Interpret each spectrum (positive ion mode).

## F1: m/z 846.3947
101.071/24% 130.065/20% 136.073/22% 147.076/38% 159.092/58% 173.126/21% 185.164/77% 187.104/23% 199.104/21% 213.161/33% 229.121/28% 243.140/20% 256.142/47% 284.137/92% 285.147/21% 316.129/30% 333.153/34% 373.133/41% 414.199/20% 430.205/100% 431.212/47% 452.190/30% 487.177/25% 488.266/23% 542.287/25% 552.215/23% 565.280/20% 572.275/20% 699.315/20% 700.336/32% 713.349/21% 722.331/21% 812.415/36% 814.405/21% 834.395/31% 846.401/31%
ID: Neutral losses: C6H10O4 to 700.336. Fragments with one fitting formula: 130.065 C9H8N+, 101.071 C4H9N2O+. Often a marker: 130.065 (indole methylene); isomers are possible. Retention 5.4 min.

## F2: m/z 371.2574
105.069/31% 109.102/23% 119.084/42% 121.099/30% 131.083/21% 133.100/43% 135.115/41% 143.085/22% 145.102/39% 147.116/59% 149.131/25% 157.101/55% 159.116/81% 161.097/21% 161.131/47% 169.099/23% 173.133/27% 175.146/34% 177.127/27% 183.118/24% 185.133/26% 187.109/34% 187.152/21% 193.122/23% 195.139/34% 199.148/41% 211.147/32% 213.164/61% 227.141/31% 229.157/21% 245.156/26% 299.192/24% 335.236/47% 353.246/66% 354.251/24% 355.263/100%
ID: Ion formula C24H35O3+; adduct and structure open. Possibly formed in the source. Retention 6.4 min.
Annotated peaks: 353.246 C24H33O2+ (loss of H2O) | 335.236 C24H31O+ (loss of 2 H2O) | 229.157 C16H21O+ | 227.141 C16H19O+ | 213.164 C16H21+ | 211.147 C16H19+ | 199.148 C15H19+ | 193.122 C12H17O2+ | 185.133 C14H17+ | 183.118 C14H15+ | 177.127 C12H17O+ | 173.133 C13H17+ | 169.099 C13H13+ | 161.131 C12H17+ | 161.097 C11H13O+ | 159.116 C12H15+ | 157.101 C12H13+ | 149.131 C11H17+ | 147.116 C11H15+ | 145.102 C11H13+ | 143.085 C11H11+ | 135.115 C10H15+ | 133.100 C10H13+ | 121.099 C9H13+ | 119.084 C9H11+ | 109.102 C8H13+ | 105.069 C8H9+

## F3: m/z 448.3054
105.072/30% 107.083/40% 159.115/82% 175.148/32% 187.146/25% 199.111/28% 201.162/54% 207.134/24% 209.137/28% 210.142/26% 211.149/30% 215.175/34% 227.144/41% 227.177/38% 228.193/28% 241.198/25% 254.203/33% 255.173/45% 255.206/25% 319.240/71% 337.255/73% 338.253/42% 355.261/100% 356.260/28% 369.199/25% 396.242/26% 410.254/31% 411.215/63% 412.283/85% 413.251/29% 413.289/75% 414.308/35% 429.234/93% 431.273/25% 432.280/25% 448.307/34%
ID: Ion formula probably C26H42NO5+. Likely class: Steroids and steroid derivatives. Retention 6.2 min.
Annotated peaks: 448.307 C26H42NO5+ precursor | 412.283 C26H38NO3+ (loss of 2 H2O) | 356.260 C23H34NO2+ (loss of C3H8O3) | 355.261 C24H35O2+ (loss of C2H7NO3) | 319.240 C24H31+ | 255.173 C18H23O+ | 227.177 C17H23+ | 227.144 C16H19O+ | 211.149 C16H19+ | 209.137 C9H21O5+ | 201.162 C15H21+ | 199.111 C14H15O+ | 187.146 C14H19+ | 175.148 C13H19+ | 159.115 C12H15+

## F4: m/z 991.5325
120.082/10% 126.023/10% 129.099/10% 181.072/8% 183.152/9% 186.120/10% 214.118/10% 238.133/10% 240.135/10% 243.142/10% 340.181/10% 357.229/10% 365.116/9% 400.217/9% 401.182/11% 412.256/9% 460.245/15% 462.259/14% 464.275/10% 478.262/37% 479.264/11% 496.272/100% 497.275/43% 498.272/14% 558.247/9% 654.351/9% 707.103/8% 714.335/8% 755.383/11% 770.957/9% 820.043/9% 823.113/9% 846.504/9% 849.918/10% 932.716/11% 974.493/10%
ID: Ion formula probably C52H83N2O12S2+. This ion alone may not settle the call. Retention 5.3 min.
Annotated peaks: 558.247 C30H40NO7S+ | 460.245 C29H34NO4+ | 243.142 C13H23O2S+ | 181.072 C7H17OS2+ | 126.023 C2H8NO3S+ | 120.082 C8H10N+

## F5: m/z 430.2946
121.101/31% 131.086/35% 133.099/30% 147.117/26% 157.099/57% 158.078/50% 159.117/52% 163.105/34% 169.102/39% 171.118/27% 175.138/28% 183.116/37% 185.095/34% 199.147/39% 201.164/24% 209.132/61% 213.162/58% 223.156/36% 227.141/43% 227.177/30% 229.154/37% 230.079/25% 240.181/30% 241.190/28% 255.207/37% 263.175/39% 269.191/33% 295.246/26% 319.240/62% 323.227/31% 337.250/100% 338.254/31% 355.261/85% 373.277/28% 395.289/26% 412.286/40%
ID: Likely glycocholic acid, CC(CCC(=O)NCC(=O)O)C1CCC2C3C(O)CC4CC(O)CCC4(C)C3CC(O)C12C or a close isomer (C26H43NO6, [M+H-2H2O]+). Retention 6.2 min.
Annotated peaks: 412.286 C26H38NO3+ (loss of H2O) | 355.261 C24H35O2+ (loss of C2H5NO2) | 337.250 C24H33O+ (loss of C2H7NO3) | 319.240 C24H31+ | 269.191 C19H25O+ | 255.207 C19H27+ | 230.079 C13H12NO3+ | 227.177 C17H23+ | 227.141 C16H19O+ | 213.162 C16H21+ | 209.132 C16H17+ | 201.164 C15H21+ | 199.147 C15H19+ | 185.095 C13H13O+ | 183.116 C14H15+ | 169.102 C13H13+ | 159.117 C12H15+ | 147.117 C11H15+ | 131.086 C10H11+ | 121.101 C9H13+
Chance of each structure for C26H43NO6 [M+H-2H2O]+: 0.25 glycocholic acid, CC(CCC(=O)NCC(=O)O)C1CCC2C3C(O)CC4CC(O)CCC4(C)C3CC(O)C12C | 0.07 glycohyocholic acid, CC(CCC(=O)NCC(=O)O)C1CCC2C3C(O)C(O)C4CC(O)CCC4(C)C3CCC12C | 0.68 none of these

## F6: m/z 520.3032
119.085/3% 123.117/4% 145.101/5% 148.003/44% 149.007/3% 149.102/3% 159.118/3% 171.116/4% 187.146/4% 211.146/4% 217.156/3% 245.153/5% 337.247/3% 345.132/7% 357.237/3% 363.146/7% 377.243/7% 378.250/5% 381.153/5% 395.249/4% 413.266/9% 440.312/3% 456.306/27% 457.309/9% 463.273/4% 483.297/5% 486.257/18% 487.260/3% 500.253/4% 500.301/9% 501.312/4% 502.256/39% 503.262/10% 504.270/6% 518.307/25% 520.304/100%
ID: Fragments with one fitting formula: 123.117 C9H15+, 119.085 C9H11+. Retention 6.0 min.

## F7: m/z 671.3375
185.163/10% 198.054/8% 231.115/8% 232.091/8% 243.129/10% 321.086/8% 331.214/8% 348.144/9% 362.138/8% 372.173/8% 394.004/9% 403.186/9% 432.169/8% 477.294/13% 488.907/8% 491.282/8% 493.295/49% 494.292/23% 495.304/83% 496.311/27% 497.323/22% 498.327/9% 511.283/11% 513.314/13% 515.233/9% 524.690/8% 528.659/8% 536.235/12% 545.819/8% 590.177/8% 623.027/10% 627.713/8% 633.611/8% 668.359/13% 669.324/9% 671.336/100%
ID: Ion formula probably C35H52NaO11+. Retention 5.9 min.
Annotated peaks: 671.336 C35H52NaO11+ precursor | 513.314 C29H46NaO6+ | 495.304 C29H44NaO5+ | 477.294 C29H42NaO4+ | 403.186 C24H28NaO4+

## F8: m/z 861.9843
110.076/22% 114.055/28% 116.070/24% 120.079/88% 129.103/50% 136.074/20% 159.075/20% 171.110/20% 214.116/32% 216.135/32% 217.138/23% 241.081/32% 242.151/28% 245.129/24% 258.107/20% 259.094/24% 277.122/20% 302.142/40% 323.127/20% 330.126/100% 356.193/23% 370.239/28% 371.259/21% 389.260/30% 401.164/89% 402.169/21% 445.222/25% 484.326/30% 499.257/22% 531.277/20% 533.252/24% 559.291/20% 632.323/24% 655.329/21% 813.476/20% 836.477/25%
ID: Fragments with one fitting formula: 129.103 C6H13N2O+, 116.070 C5H10NO2+, 114.055 C5H8NO2+. Retention 6.7 min.

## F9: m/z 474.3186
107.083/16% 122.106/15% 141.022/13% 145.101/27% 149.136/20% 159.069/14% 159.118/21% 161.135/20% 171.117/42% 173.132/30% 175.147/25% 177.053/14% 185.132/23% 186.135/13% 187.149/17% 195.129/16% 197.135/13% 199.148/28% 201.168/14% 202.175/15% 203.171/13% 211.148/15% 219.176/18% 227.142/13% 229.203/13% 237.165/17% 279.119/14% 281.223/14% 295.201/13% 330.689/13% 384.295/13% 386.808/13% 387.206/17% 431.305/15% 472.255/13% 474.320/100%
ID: Ion C26H45NNaO5+, likely [M+Na]+ of C26H45NO5; structure open. This ion alone may not settle the call. Retention 6.1 min.
Annotated peaks: 474.320 C26H45NNaO5+ precursor | 295.201 C19H28NaO+ | 279.119 C13H20NaO5+ | 237.165 C18H21+ | 211.148 C16H19+ | 199.148 C15H19+ | 187.149 C14H19+ | 185.132 C14H17+ | 175.147 C13H19+ | 173.132 C13H17+ | 171.117 C13H15+ | 159.118 C12H15+ | 145.101 C11H13+

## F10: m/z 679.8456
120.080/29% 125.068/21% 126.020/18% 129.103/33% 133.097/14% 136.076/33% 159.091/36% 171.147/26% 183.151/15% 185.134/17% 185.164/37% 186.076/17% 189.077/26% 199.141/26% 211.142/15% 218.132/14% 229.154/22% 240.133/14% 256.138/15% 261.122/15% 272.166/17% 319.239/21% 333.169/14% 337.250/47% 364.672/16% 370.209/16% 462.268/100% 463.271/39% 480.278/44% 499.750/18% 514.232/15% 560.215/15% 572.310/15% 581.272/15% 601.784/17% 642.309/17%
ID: Fragments with one fitting formula: 129.103 C6H13N2O+, 120.080 C8H10N+. Often a marker: 120.080 (phenylalanine immonium); isomers are possible. Retention 5.3 min.

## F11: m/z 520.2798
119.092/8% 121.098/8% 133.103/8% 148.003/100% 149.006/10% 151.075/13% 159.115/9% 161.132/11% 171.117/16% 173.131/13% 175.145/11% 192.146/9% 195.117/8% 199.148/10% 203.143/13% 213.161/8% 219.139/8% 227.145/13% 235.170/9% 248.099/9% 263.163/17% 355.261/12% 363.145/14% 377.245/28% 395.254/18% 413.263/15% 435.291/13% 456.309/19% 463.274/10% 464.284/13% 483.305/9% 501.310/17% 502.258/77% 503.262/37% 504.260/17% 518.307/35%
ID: Fragments with one fitting formula: 171.117 C13H15+, 161.132 C12H17+. Retention 6.0 min.

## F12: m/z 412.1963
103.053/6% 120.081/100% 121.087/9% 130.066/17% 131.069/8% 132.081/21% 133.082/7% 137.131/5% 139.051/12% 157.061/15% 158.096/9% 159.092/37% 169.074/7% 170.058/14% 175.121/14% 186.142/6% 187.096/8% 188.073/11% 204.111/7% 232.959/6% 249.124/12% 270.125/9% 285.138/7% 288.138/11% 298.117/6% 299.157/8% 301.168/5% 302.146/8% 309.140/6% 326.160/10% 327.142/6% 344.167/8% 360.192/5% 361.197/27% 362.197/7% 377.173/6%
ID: Fragments with one fitting formula: 132.081 C9H10N+, 130.066 C9H8N+, 120.081 C8H10N+. Often a marker: 130.066 (indole methylene), 120.081 (phenylalanine immonium); isomers are possible. Retention 5.4 min.

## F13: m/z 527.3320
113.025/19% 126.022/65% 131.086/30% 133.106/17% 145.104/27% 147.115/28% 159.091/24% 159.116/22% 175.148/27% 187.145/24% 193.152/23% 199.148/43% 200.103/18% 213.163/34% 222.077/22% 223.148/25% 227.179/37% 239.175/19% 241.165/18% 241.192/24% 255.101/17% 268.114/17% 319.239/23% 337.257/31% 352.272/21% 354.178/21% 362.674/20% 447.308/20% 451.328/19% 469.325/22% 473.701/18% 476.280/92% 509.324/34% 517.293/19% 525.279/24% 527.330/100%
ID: Neutral losses: H2O to 509.324. Fragments with one fitting formula: 131.086 C10H11+. Retention 6.1 min.

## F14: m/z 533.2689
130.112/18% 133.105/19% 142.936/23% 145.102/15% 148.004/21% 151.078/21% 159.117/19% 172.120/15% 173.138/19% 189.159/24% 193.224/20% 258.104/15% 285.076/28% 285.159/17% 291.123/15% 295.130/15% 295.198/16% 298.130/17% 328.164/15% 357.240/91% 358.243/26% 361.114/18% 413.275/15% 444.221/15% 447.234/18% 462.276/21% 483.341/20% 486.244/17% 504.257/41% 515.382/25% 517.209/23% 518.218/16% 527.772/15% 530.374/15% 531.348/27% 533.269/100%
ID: Ion formula probably C27H42NaO9+. A better scan would help confirm this. Much of the strong signal is not assigned to this ion. Retention 6.0 min.

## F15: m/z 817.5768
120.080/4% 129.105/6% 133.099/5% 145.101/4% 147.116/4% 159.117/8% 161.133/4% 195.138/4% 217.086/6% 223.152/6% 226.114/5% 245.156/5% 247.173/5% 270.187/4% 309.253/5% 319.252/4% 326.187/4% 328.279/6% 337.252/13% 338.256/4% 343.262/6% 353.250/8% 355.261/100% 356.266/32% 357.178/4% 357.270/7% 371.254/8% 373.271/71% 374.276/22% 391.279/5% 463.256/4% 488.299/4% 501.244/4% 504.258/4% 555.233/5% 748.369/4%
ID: Ion formula probably C48H81O10+. Retention 6.3 min.
Annotated peaks: 463.256 C22H39O10+ | 391.279 C24H39O4+ | 373.271 C24H37O3+ | 371.254 C24H35O3+ | 355.261 C24H35O2+ | 353.250 C17H37O7+ | 343.262 C23H35O2+ | 337.252 C24H33O+ | 223.152 C10H23O5+ | 217.086 C13H13O3+ | 161.133 C12H17+ | 159.117 C12H15+ | 133.099 C10H13+
Chance of each structure for C24H40O5 [2M+H]+: 0.30 cholic acid, CC(CCC(=O)O)C1CCC2C3C(O)CC4CC(O)CCC4(C)C3CC(O)C12C | 0.70 none of these

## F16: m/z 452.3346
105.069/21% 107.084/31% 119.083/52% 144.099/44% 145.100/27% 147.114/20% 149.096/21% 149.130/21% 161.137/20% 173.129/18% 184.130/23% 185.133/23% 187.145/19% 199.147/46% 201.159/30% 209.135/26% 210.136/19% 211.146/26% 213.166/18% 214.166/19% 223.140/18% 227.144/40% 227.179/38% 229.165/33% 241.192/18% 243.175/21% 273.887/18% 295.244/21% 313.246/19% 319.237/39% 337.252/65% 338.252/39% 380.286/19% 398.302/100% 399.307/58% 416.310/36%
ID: Ion C26H46NO5+, likely [M+H]+ of C26H45NO5; structure open. Retention 6.1 min.

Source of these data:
Organism or sample type: Mus musculus
Instrument: maXis
Preparation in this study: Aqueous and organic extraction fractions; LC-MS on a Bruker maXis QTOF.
Sample metadata: extract: aqueous
Study: Mouse dataset
Repository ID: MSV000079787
